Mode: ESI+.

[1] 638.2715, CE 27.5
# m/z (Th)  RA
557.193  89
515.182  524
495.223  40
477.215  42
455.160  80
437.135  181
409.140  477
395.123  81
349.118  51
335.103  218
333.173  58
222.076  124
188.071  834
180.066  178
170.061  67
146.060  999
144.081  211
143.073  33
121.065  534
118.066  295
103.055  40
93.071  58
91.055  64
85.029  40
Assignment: Small ions: 144.081 C10H10N+, 121.065 C8H9O+, 118.066 C8H8N+, 93.071 C7H9+, 91.055 C7H7+. Ranked ion formulas (unconfirmed): C33H40N3O10+ (score 0.13, explains 92%). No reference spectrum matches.

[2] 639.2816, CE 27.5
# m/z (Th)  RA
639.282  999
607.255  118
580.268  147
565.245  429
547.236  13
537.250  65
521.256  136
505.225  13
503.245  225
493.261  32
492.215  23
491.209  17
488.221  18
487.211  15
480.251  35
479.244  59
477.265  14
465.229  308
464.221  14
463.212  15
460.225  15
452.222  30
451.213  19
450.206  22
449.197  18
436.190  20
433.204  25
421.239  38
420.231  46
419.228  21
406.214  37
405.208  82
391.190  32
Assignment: Tentative composition C36H39N4O7+.
Peak assignments: 391.190: C25H27O4+; 406.214: C24H28N3O3+; 433.204: C28H25N4O+; 479.244: C29H35O6+; 480.251: C27H34N3O5+; 492.215: C27H30N3O6+; 537.250: C32H33N4O4+; 565.245: C33H33N4O5+ (C3H6O2 lost); 580.268: C34H36N4O5+•; 607.255: C35H35N4O6+ (CH4O lost); 639.282: precursor

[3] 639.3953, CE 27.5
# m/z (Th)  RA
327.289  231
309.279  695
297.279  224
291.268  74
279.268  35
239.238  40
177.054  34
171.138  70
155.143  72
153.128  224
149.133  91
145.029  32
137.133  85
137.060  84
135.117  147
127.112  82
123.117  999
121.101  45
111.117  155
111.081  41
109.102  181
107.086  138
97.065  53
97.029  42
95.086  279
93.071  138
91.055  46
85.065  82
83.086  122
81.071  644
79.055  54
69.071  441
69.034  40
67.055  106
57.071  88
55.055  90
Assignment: Tentative composition C31H59O13+.
Chance of each structure for C31H58O13 [M+H]+: CCCCCCC(CCCCCCCCCCC(=O)OC)OC1OC(CO)C(O)C(O)C1OC1OC(CO)C(O)C(O)C1O 0.20; CCCCCCC(CCCCCCCCCCC(=O)OC)OC1OC(COC2OC(CO)C(O)C(O)C2O)C(O)C(O)C1O 0.08; CCCCCCC(CCCCCCCCCCC(=O)OC)OC1OC(CO)C(OC2OC(CO)C(O)C(O)C2O)C(O)C1O 0.07; CC(CCCCCCCCCCCCCCCCC(=O)O)OC1OC(CO)C(O)C(O)C1OC1OC(CO)C(O)C(O)C1O 0.05; COC(=O)CCCCCCCCCCCCCCCC(C)OC1OC(CO)C(O)C(O)C1OC1OC(CO)C(O)C(O)C1O 0.04; not listed 0.56
Peak assignments: 55.055: C4H7+; 57.071: C4H9+; 67.055: C5H7+; 69.034: C4H5O+; 69.071: C5H9+; 79.055: C6H7+; 81.071: C6H9+; 83.086: C6H11+; 85.065: C5H9O+; 91.055: C7H7+; 93.071: C7H9+; 95.086: C7H11+; 97.029: C5H5O2+; 97.065: C6H9O+; 107.086: C8H11+; 109.102: C8H13+; 111.081: C7H11O+; 111.117: C8H15+; 121.101: C9H13+; 123.117: C9H15+; 127.112: C8H15O+; 135.117: C10H15+; 137.060: C8H9O2+; 137.133: C10H17+; 149.133: C11H17+; 153.128: C10H17O+; 155.143: C10H19O+; 171.138: C10H19O2+; 239.238: C16H31O+; 291.268: C20H35O+; 297.279: C19H37O2+; 309.279: C20H37O2+; 327.289: C20H39O3+

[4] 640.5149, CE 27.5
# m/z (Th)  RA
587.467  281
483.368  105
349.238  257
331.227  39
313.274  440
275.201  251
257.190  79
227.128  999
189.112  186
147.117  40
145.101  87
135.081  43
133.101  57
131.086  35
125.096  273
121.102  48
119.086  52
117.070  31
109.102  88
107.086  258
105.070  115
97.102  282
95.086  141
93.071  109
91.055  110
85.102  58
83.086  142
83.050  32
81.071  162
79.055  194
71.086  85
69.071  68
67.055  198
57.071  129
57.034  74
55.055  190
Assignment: Tentative composition C37H70NO7+.
Peak assignments: 55.055: C4H7+; 57.034: C3H5O+; 57.071: C4H9+; 67.055: C5H7+; 69.071: C5H9+; 71.086: C5H11+; 79.055: C6H7+; 81.071: C6H9+; 83.086: C6H11+; 85.102: C6H13+; 91.055: C7H7+; 93.071: C7H9+; 95.086: C7H11+; 97.102: C7H13+; 105.070: C8H9+; 107.086: C8H11+; 109.102: C8H13+; 119.086: C9H11+; 121.102: C9H13+; 125.096: C8H13O+; 133.101: C10H13+; 135.081: C9H11O+; 145.101: C11H13+; 147.117: C11H15+; 189.112: C9H17O4+; 227.128: C12H19O4+; 257.190: C18H25O+; 275.201: C18H27O2+; 313.274: C19H37O3+; 349.238: C21H33O4+; 483.368: C28H51O6+; 587.467: C37H63O5+ (2 H2O + NH3 lost)

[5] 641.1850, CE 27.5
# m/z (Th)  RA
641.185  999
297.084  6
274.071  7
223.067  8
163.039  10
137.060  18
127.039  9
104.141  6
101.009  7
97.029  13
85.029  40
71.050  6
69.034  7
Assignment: Small ions: 137.060 C8H9O2+, 127.039 C6H7O3+, 97.029 C5H5O2+, 85.029 C4H5O2+. No formula scored well. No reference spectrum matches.

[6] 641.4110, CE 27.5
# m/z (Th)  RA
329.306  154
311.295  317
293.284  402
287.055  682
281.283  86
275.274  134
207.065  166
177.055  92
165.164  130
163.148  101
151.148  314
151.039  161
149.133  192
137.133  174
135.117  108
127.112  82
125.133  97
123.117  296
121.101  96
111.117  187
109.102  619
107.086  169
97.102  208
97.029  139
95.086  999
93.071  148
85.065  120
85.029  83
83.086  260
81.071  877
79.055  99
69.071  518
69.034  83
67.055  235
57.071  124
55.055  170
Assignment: Tentative composition C31H61O13+.
Peak assignments: 55.055: C4H7+; 57.071: C4H9+; 67.055: C5H7+; 69.034: C4H5O+; 69.071: C5H9+; 79.055: C6H7+; 81.071: C6H9+; 83.086: C6H11+; 85.029: C4H5O2+; 85.065: C5H9O+; 93.071: C7H9+; 95.086: C7H11+; 97.029: C5H5O2+; 97.102: C7H13+; 107.086: C8H11+; 109.102: C8H13+; 111.117: C8H15+; 121.101: C9H13+; 123.117: C9H15+; 125.133: C9H17+; 127.112: C8H15O+; 135.117: C10H15+; 137.133: C10H17+; 149.133: C11H17+; 151.039: C8H7O3+; 151.148: C11H19+; 163.148: C12H19+; 165.164: C12H21+; 177.055: C10H9O3+; 207.065: C11H11O4+; 275.274: C20H35+; 293.284: C20H37O+; 311.295: C20H39O2+; 329.306: C20H41O3+

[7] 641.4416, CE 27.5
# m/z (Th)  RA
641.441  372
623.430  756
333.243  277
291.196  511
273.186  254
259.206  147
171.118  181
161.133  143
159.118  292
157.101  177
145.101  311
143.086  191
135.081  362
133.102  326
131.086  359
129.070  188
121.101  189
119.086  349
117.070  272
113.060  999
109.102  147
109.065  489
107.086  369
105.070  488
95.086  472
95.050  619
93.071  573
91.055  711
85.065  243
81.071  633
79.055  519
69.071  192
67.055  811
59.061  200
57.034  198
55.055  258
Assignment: Small ions: 171.118 C13H15+, 161.133 C12H17+, 159.118 C12H15+, 157.101 C12H13+, 145.101 C11H13+, 143.086 C11H11+, 135.081 C9H11O+, 133.102 C10H13+, 131.086 C10H11+, 129.070 C10H9+, 121.101 C9H13+, 119.086 C9H11+, 117.070 C9H9+, 113.060 C6H9O2+, 109.102 C8H13+, 109.065 C7H9O+, 107.086 C8H11+, 105.070 C8H9+, 95.086 C7H11+, 95.050 C6H7O+, 93.071 C7H9+, 91.055 C7H7+, 85.065 C5H9O+. Commonly read as 91.055 (benzyl or tropylium), though other structures fit. No formula scored well. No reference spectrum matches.

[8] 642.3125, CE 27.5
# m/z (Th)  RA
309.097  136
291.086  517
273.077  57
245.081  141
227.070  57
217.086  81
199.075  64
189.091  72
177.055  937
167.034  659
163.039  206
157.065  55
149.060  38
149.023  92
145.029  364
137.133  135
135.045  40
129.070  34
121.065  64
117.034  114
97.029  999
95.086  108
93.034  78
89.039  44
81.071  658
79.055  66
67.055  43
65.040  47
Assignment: Likely formula C31H44O13 ([M+NH4]+, ion C31H48NO13+).
Peak assignments: 65.040: C5H5+; 67.055: C5H7+; 79.055: C6H7+; 81.071: C6H9+; 89.039: C7H5+; 93.034: C6H5O+; 95.086: C7H11+; 97.029: C5H5O2+; 117.034: C8H5O+; 121.065: C8H9O+; 135.045: C8H7O2+; 137.133: C10H17+; 145.029: C9H5O2+; 149.023: C8H5O3+; 157.065: C11H9O+; 163.039: C9H7O3+; 167.034: C8H7O4+; 177.055: C10H9O3+; 189.091: C12H13O2+; 199.075: C13H11O2+; 217.086: C13H13O3+; 227.070: C14H11O3+; 245.081: C14H13O4+; 273.077: C15H13O5+; 291.086: C15H15O6+; 309.097: C15H17O7+

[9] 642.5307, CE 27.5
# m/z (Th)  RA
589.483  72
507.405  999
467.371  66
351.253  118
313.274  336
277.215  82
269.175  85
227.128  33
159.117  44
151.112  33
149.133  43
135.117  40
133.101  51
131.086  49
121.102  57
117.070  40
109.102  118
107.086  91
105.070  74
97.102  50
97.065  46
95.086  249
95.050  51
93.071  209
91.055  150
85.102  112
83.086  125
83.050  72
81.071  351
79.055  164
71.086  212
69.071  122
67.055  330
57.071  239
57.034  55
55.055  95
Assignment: Small ions: 133.101 C10H13+, 121.102 C9H13+, 109.102 C8H13+, 107.086 C8H11+, 105.070 C8H9+, 95.086 C7H11+, 95.050 C6H7O+, 93.071 C7H9+, 91.055 C7H7+, 85.102 C6H13+, 83.086 C6H11+, 83.050 C5H7O+, 81.071 C6H9+. Commonly read as 91.055 (benzyl or tropylium), though other structures fit. No formula scored well. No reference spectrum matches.

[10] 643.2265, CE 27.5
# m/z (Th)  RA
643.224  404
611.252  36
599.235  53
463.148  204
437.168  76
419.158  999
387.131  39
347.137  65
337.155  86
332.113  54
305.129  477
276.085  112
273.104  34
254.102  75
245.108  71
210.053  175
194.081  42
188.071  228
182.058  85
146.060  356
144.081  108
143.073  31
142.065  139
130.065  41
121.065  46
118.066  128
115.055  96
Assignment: Small ions: 144.081 C10H10N+, 142.065 C10H8N+, 118.066 C8H8N+, 115.055 C9H7+. No formula scored well. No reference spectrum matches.

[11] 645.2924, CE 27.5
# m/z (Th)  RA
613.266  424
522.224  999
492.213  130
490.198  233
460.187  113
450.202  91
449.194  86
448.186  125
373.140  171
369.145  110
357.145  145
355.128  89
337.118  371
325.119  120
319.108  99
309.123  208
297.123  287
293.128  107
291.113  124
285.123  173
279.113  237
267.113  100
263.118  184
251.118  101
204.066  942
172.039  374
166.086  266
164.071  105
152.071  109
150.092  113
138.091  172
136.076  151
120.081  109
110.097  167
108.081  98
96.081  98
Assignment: Tentatively C=CC1=C(C)C(Cc2[nH]c(C3c4[nH]c(Cc5[nH]c(C=O)c(C)c5CCO)c(C)c4C(=O)C3C(=O)OC)c(CCC(=O)O)c2C)NC1=O or a related isomer (C35H40N4O8, [M+H]+).
Chance of each structure for C35H40N4O8 [M+H]+: C=CC1=C(C)C(Cc2[nH]c(C3c4[nH]c(Cc5[nH]c(C=O)c(C)c5CCO)c(C)c4C(=O)C3C(=O)OC)c(CCC(=O)O)c2C)NC1=O 0.25; not listed 0.75
Peak assignments: 96.081: C6H10N+; 108.081: C7H10N+; 110.097: C7H12N+; 120.081: C8H10N+; 136.076: C8H10NO+; 138.091: C8H12NO+; 150.092: C9H12NO+; 152.071: C8H10NO2+; 164.071: C9H10NO2+; 166.086: C9H12NO2+; 172.039: C10H6NO2+; 204.066: C11H10NO3+; 251.118: C16H15N2O+; 263.118: C17H15N2O+; 267.113: C16H15N2O2+; 279.113: C17H15N2O2+; 285.123: C16H17N2O3+; 291.113: C18H15N2O2+; 293.128: C15H19NO5+•; 297.123: C17H17N2O3+; 309.123: C18H17N2O3+; 319.108: C19H15N2O3+; 325.119: C18H17N2O4+; 337.118: C19H17N2O4+; 357.145: C19H21N2O5+; 369.145: C20H21N2O5+; 373.140: C19H21N2O6+; 448.186: C22H28N2O8+•; 449.194: C22H29N2O8+; 450.202: C25H28N3O5+; 460.187: C26H26N3O5+; 490.198: C27H28N3O6+; 492.213: C27H30N3O6+; 522.224: C28H32N3O7+; 613.266: C34H37N4O7+ (CH4O lost)

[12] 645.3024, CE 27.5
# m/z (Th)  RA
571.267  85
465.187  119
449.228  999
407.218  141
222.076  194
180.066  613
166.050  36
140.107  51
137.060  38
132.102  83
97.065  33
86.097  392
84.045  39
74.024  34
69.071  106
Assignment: Small ions: 140.107 C8H14NO+, 132.102 C6H14NO2+, 86.097 C5H12N+. Commonly read as 86.097 (leucine or isoleucine immonium), though other structures fit. Ranked ion formulas (unconfirmed): C33H45N2O11+ (score 0.21, explains 92%). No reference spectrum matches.

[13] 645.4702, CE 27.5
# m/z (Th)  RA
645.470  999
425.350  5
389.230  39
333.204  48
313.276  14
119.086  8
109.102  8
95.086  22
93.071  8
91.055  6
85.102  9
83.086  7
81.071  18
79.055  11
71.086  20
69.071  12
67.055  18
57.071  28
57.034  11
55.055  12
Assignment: Likely formula C37H66O7 ([M+Na]+, ion C37H66NaO7+).
Peak assignments: 55.055: C4H7+; 57.034: C3H5O+; 57.071: C4H9+; 67.055: C5H7+; 69.071: C5H9+; 71.086: C5H11+; 79.055: C6H7+; 81.071: C6H9+; 83.086: C6H11+; 85.102: C6H13+; 91.055: C7H7+; 93.071: C7H9+; 95.086: C7H11+; 109.102: C8H13+; 119.086: C9H11+; 333.204: C18H30NaO4+; 389.230: C21H34NaO5+; 645.470: precursor

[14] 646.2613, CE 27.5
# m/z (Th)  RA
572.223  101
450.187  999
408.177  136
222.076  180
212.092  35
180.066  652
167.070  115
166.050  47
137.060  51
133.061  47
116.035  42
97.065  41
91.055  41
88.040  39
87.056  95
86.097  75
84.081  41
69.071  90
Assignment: Small ions: 87.056 C3H7N2O+, 86.097 C5H12N+. Ranked ion formulas (unconfirmed): C31H40N3O12+ (score 0.11, explains 95%). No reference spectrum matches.

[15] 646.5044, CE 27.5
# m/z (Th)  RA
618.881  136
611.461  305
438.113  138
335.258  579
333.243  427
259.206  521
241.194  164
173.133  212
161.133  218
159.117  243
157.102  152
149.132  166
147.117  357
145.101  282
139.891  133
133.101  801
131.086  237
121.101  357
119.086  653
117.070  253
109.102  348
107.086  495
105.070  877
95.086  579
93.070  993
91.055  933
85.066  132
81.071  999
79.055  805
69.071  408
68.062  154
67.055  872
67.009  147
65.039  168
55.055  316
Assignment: Tentative composition C39H68NO6+.
Peak assignments: 55.055: C4H7+; 65.039: C5H5+; 67.055: C5H7+; 69.071: C5H9+; 79.055: C6H7+; 81.071: C6H9+; 85.066: C5H9O+; 91.055: C7H7+; 93.070: C7H9+; 95.086: C7H11+; 105.070: C8H9+; 107.086: C8H11+; 109.102: C8H13+; 117.070: C9H9+; 119.086: C9H11+; 121.101: C9H13+; 131.086: C10H11+; 133.101: C10H13+; 145.101: C11H13+; 147.117: C11H15+; 149.132: C11H17+; 157.102: C12H13+; 159.117: C12H15+; 161.133: C12H17+; 173.133: C13H17+; 259.206: C18H27O+; 333.243: C21H33O3+

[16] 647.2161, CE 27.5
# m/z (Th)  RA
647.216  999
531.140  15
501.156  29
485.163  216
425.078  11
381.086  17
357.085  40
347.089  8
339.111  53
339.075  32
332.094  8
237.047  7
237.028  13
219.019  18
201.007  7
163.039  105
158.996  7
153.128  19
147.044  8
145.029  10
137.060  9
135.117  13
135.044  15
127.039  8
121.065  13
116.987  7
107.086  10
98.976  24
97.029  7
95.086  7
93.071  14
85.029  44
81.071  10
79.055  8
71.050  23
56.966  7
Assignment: Neutral losses: C6H10O5 to 485.163. Small ions: 153.128 C10H17O+, 135.117 C10H15+, 121.065 C8H9O+, 93.071 C7H9+, 85.029 C4H5O2+. No formula scored well. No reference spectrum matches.

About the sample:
Species named by the depositors: Osmanthus fragrans
Instrument: Q Exactive
Study: Reference metabolome of Osmanthus fragrans, several tissues, redundant spectra removed
